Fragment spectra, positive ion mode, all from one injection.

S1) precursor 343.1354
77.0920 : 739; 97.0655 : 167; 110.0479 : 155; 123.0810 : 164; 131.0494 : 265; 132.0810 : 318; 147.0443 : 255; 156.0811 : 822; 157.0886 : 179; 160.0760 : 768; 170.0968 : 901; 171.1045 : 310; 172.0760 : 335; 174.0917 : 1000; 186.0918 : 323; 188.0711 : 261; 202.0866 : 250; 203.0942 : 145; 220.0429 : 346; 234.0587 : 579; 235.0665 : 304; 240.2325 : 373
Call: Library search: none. Formula: undetermined. Fragments with one fitting formula: 132.0810 C9H10N+, 123.0810 C8H11O+, 97.0655 C6H9O+. tR 996 s.

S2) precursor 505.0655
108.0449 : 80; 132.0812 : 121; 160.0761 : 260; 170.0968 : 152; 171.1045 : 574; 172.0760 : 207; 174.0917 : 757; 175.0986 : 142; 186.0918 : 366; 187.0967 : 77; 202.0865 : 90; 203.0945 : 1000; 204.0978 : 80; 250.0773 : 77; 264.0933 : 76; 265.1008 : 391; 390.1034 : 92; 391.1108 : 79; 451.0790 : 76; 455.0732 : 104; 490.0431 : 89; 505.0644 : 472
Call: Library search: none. Formula: undetermined. Fragments with one fitting formula: 132.0812 C9H10N+, 108.0449 C6H6NO+. tR 997 s.

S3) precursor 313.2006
57.0708 : 156 "C4H9+"; 81.0706 : 141 "C6H9+"; 88.0223 : 152; 95.0862 : 327 "C7H11+"; 97.0655 : 590 "C6H9O+"; 99.0447 : 552 "C5H7O2+"; 99.0812 : 174 "C6H11O+"; 101.0603 : 357 "C5H9O2+"; 109.0654 : 151 "C7H9O+"; 109.1017 : 256 "C8H13+"; 119.0861 : 202 "C9H11+"; 121.1016 : 466 "C9H13+"; 123.0809 : 749 "C8H11O+"; 137.0965 : 229 "C9H13O+"; 139.1119 : 151 "C9H15O+"; 167.9940 : 348; 170.0969 : 188; 171.1046 : 784; 173.0797 : 152; 186.0918 : 1000; 264.0932 : 633; 298.1323 : 364
Call: Best ion formula, uncertain: C17H29O5+. The call may need more than this one scan. Confidence 0.57. tR 997 s.

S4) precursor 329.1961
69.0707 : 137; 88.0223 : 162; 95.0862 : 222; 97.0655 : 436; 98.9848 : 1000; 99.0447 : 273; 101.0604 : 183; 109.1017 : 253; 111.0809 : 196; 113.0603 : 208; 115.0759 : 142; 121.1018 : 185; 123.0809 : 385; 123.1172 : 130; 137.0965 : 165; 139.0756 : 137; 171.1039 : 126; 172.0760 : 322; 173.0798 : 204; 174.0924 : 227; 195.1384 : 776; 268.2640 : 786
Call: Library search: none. Formula: undetermined. Fragments with one fitting formula: 123.1172 C9H15+, 123.0809 C8H11O+, 121.1018 C9H13+, 115.0759 C6H11O2+, 113.0603 C6H9O2+, 111.0809 C7H11O+, 109.1017 C8H13+, 101.0604 C5H9O2+, 99.0447 C5H7O2+, 97.0655 C6H9O+, 95.0862 C7H11+, 69.0707 C5H9+. tR 998 s.

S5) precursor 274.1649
57.0708 : 92 "C4H9+"; 60.0452 : 1000 "C2H6NO+"; 69.0707 : 132 "C5H9+"; 88.0223 : 95; 93.0706 : 54 "C7H9+"; 95.0862 : 98 "C7H11+"; 97.0654 : 96 "C6H9O+"; 99.0447 : 54 "C5H7O2+"; 99.0811 : 77 "C6H11O+"; 101.0603 : 104 "C5H9O2+"; 109.1018 : 79 "C8H13+"; 111.0446 : 143 "C6H7O2+"; 121.1017 : 221 "C9H13+"; 123.0810 : 61 "C8H11O+"; 129.0551 : 139 "C6H9O3+"; 147.0656 : 98 "C6H11O4+"; 156.1386 : 54 "C9H18NO+"; 159.1047 : 162 "C11H13N+•"; 171.1044 : 59; 186.0921 : 73 "C12H12NO+"; 215.1279 : 152 "C11H19O4+"; 264.0931 : 64
Call: Best ion formula, uncertain: C13H24NO5+. Confidence 0.67. tR 998 s.

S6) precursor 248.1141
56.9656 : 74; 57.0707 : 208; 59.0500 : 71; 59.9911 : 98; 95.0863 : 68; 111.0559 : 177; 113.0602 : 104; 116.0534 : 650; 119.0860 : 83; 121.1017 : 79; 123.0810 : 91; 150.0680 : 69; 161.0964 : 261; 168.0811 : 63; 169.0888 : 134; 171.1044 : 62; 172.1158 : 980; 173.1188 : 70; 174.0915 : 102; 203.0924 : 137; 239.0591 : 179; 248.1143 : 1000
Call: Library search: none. Tentative formulas, best first: C11H22NOS2+ (51% of fragment height). Precursor loses CH3NO to 203.0924. Fragments with one fitting formula: 113.0602 C6H9O2+, 111.0559 C5H7N2O+, 59.0500 C3H7O+, 57.0707 C4H9+. tR 998 s.

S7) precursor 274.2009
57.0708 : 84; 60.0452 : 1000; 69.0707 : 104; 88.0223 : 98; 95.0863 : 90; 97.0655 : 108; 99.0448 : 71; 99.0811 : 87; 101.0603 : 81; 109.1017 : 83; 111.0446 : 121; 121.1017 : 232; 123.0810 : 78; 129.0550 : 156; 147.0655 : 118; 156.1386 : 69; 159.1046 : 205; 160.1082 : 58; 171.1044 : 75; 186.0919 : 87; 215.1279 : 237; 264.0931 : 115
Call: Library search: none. Tentative formulas, best first: C14H28NO4+ (77% of fragment height). Precursor loses C3H9N to 215.1279. Fragments with one fitting formula: 129.0550 C6H9O3+, 109.1017 C8H13+, 101.0603 C5H9O2+, 99.0811 C6H11O+, 99.0448 C5H7O2+, 97.0655 C6H9O+, 95.0863 C7H11+, 69.0707 C5H9+, 60.0452 C2H6NO+, 57.0708 C4H9+. tR 998 s.

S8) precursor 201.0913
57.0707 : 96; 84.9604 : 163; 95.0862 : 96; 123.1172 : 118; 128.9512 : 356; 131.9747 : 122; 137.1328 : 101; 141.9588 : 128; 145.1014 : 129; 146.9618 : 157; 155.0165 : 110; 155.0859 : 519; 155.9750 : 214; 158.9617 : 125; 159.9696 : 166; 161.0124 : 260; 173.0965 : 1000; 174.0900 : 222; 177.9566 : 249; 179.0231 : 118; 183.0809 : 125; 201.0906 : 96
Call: Composition C13H13O2+; not identified further. Much of the strong signal is not assigned to this ion. tR 998 s.

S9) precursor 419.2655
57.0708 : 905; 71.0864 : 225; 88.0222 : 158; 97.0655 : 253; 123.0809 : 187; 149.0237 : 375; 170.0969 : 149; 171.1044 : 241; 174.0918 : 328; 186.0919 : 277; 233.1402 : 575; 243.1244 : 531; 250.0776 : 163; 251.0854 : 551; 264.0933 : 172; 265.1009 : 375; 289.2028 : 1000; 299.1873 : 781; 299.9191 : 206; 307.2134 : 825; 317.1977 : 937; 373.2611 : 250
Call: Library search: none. Tentative formulas, best first: C21H39O8+ (67% of fragment height); C22H35N4O4+ (80% of fragment height). Top candidate: [M+H]+ of C21H38O8. Assuming C21H39O8+: main product ions: 373.2611 C20H37O6+, 317.1977 C16H29O6+, 307.2134 C15H31O6+, 299.1873 C16H27O5+, 289.2028 C15H29O5+, 243.1244 C12H19O5+, 233.1402 C11H21O5+, 149.0237 C8H5O3+, 123.0809 C8H11O+, 97.0655 C6H9O+, 71.0864 C5H11+, 57.0708 C4H9+. Precursor loses CH2O2 to 373.2611. tR 999 s.

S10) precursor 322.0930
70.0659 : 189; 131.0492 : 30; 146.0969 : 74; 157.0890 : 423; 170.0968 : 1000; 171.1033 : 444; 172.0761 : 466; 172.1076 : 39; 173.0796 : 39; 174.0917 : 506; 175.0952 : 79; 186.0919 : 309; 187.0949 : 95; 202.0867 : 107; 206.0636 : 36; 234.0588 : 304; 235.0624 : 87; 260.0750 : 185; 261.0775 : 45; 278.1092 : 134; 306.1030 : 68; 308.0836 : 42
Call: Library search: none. Tentative formulas, best first: C15H16NO7+ (56% of fragment height). Assuming C15H16NO7+: peaks explained: 202.0867 C12H12NO2+, 186.0919 C12H12NO+, 172.0761 C11H10NO+, 146.0969 C10H12N+, 70.0659 C4H8N+. tR 999 s.

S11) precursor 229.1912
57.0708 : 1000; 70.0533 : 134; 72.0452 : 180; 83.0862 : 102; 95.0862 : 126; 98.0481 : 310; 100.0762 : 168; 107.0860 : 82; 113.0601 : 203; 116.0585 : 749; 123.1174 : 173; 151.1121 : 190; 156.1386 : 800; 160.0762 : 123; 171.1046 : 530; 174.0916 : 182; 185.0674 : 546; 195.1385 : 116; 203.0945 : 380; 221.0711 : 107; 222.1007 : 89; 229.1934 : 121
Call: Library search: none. Tentative formulas, best first: C12H25N2O2+ (63% of fragment height). Fragments with one fitting formula: 123.1174 C9H15+, 113.0601 C6H9O2+, 107.0860 C8H11+, 100.0762 C5H10NO+, 95.0862 C7H11+, 83.0862 C6H11+, 72.0452 C3H6NO+, 57.0708 C4H9+. tR 999 s.

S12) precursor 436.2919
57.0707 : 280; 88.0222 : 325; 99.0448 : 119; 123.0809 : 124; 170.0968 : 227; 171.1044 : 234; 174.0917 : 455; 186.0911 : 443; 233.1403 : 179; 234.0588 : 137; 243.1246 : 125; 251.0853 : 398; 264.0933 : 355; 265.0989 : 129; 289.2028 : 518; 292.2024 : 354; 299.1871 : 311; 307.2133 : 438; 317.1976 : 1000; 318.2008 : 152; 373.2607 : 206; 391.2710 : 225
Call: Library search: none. Formula: undetermined. Precursor loses CH3NO to 391.2710. Fragments with one fitting formula: 123.0809 C8H11O+, 99.0448 C5H7O2+, 57.0707 C4H9+. tR 999 s.

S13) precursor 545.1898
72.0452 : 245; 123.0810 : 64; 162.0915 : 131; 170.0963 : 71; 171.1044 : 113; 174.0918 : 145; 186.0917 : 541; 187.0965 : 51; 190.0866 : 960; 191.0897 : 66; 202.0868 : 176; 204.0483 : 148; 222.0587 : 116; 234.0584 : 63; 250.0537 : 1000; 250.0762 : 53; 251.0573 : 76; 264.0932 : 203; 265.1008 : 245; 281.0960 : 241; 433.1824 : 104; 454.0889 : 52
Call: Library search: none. Formula: undetermined. Fragments with one fitting formula: 123.0810 C8H11O+, 72.0452 C3H6NO+. tR 1000 s.

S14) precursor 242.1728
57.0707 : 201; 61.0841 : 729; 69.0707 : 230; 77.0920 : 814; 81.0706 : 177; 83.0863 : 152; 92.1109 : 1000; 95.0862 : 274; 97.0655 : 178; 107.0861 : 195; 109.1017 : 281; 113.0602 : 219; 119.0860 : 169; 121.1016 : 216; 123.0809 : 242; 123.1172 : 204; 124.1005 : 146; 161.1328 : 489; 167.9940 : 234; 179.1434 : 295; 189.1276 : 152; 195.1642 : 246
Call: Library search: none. Formula: undetermined. Fragments with one fitting formula: 57.0707 C4H9+. tR 1000 s.

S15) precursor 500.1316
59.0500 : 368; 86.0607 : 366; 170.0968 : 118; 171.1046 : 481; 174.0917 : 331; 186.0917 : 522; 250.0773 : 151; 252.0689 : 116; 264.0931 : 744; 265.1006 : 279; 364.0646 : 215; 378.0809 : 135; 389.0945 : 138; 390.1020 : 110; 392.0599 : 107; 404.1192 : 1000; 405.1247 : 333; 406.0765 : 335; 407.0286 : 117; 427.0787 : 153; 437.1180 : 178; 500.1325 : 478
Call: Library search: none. Formula: undetermined. Fragments with one fitting formula: 86.0607 C4H8NO+, 59.0500 C3H7O+. tR 1000 s.

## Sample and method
Source given for the study: environmental samples
Material: fracking fluid
Method: amino acid targeted analysis
Data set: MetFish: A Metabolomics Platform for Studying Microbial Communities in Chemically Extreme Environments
